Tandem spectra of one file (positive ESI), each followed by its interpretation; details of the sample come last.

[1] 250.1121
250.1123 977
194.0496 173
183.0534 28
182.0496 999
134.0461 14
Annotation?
[M+H]+ of C11H15N5S; best candidate, uncertain: N-(3-methylbut-2-enyl)-2-methylsulfanyl-7H-purin-6-amine, CSc1nc(NCC=C(C)C)c2[nH]cnc2n1. (p = 0.61). RT = 273 s.
Structure candidates for C11H15N5S [M+H]+, most likely first: 0.61 N-(3-methylbut-2-enyl)-2-methylsulfanyl-7H-purin-6-amine, CSc1nc(NCC=C(C)C)c2[nH]cnc2n1; 0.39 not listed
Assigned peaks: 182.0496 C6H8N5S+ (loss of C5H8); 194.0496 C7H8N5S+ (loss of C4H8); 250.1123 precursor

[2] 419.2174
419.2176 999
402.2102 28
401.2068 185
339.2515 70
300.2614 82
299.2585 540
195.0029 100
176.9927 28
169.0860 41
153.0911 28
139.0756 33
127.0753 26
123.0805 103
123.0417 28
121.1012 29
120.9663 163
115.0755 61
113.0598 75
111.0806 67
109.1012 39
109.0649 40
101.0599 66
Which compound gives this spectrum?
Composition C18H37NaO7P+; not identified further. RT = 418 s

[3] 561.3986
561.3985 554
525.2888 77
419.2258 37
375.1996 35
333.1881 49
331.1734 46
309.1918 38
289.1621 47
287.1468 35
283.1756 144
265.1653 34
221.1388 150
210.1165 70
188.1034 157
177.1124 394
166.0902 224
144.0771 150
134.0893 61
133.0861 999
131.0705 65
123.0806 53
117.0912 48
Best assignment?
Ion C28H58NaO9+, likely [M+Na]+ of C28H58O9; structure open. Class: Organooxygen compounds. (p = 0.87). RT = 468 s.
Structure candidates for C28H58O9 [M+Na]+, most likely first: 0.50 Octaethylene glycol monododecyl ether, CCCCCCCCCCCCOCCOCCOCCOCCOCCOCCOCCOCCO; 0.50 not listed
Assigned peaks: 117.0912 C6H13O2+; 123.0806 C8H11O+; 131.0705 C6H11O3+; 133.0861 C6H13O3+; 177.1124 C8H17O4+; 221.1388 C10H21O5+; 283.1756 C12H27O7+; 289.1621 C12H26NaO6+; 331.1734 C14H28NaO7+; 333.1881 C14H30NaO7+; 561.3985 precursor

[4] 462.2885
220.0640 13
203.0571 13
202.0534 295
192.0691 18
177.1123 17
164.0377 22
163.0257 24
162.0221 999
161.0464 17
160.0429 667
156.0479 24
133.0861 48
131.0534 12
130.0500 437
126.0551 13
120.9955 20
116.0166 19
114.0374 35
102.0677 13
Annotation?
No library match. Formula candidates: C23H44NO6S+, score 0.86. If right, neutral C23H43NO6S, [M+H]+. Under C23H44NO6S+: peaks explained: 202.0534 C8H12NO3S+, 162.0221 C5H8NO3S+, 160.0429 C6H10NO2S+, 130.0500 C5H8NO3+. RT = 472 s

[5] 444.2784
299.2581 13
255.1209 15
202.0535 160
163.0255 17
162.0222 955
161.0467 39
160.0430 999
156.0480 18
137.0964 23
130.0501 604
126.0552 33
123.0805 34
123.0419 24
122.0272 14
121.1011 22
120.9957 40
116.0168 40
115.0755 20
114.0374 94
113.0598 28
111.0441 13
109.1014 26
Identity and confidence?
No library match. Formula candidates: C23H42NO5S+, score 0.89. Under C23H42NO5S+: peaks explained: 202.0535 C8H12NO3S+, 162.0222 C5H8NO3S+, 160.0430 C6H10NO2S+, 130.0501 C5H8NO3+, 120.9957 C3H5O3S+, 114.0374 C5H8NS+. RT = 472 s

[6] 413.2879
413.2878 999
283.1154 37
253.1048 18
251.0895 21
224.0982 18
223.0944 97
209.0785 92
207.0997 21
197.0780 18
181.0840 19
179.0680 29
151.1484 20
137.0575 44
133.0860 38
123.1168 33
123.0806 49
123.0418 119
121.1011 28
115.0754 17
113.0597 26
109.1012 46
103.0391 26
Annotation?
Best ion formula, uncertain: C21H42NaO6+. (p = 0.57). RT = 484 s.
Structure candidates for C21H42O6 [M+Na]+, most likely first: 0.45 2-(hydroxymethyl)-6-pentadecoxyoxane-3,4,5-triol, CCCCCCCCCCCCCCCOC1OC(CO)C(O)C(O)C1O; 0.55 not listed
Assigned peaks: 103.0391 C4H7O3+; 109.1012 C8H13+; 113.0597 C6H9O2+; 115.0754 C6H11O2+; 121.1011 C9H13+; 123.0418 C5H8NaO2+; 123.0806 C8H11O+; 123.1168 C9H15+; 137.0575 C6H10NaO2+; 151.1484 C11H19+; 181.0840 C8H14NaO3+; 197.0780 C8H14NaO4+; 413.2878 precursor

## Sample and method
Organism: Brevibacillus sp. CF112
Acquired on: Q Exactive
This injection: medium: R2A; extract: methanol-water (1:1); method: C18 reverse phase, positive mode, Q Exactive; strain: Brevibacillus sp. CF112; material: culture supernatant
Dataset: Populus trees 153 microbial isolates
Tags: Populus tree, Plant-microbiome
